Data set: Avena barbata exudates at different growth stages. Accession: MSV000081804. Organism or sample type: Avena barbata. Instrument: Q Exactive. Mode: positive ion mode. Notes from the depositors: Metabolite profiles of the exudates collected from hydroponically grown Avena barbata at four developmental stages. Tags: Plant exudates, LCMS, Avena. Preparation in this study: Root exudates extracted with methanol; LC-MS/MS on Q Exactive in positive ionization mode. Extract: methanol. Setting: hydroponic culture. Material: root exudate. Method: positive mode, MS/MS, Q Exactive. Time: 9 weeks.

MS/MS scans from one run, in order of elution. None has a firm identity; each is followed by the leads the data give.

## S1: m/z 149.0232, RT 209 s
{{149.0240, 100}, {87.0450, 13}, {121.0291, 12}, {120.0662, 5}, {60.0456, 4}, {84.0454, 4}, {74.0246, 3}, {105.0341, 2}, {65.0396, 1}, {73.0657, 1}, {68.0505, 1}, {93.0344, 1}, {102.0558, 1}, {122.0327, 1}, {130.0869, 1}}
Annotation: Low-mass fragments fit 102.0558 C4H8NO2+, 93.0344 C6H5O+, 87.0450 C4H7O2+, 84.0454 C4H6NO+, 74.0246 C2H4NO2+, 65.0396 C5H5+. No formula scored well. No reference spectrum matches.

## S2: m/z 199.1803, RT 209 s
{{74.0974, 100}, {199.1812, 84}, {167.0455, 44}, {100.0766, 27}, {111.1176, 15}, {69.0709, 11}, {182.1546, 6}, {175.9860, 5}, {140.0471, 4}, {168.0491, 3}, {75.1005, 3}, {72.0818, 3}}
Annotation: Low-mass fragments fit 111.1176 C8H15+, 100.0766 C5H10NO+, 74.0974 C4H12N+, 69.0709 C5H9+. No formula scored well. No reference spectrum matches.

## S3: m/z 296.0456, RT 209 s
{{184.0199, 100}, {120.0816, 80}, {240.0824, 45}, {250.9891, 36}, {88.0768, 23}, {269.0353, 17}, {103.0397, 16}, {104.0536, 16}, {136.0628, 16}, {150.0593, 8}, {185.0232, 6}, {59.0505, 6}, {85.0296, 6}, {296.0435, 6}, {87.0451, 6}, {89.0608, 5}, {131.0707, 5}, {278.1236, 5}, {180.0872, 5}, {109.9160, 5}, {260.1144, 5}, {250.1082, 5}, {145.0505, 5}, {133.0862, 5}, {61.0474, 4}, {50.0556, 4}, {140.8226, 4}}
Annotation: Low-mass fragments fit 131.0707 C6H11O3+, 120.0816 C8H10N+, 103.0397 C4H7O3+, 89.0608 C4H9O2+, 88.0768 C4H10NO+, 87.0451 C4H7O2+, 85.0296 C4H5O2+. No formula scored well. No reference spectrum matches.
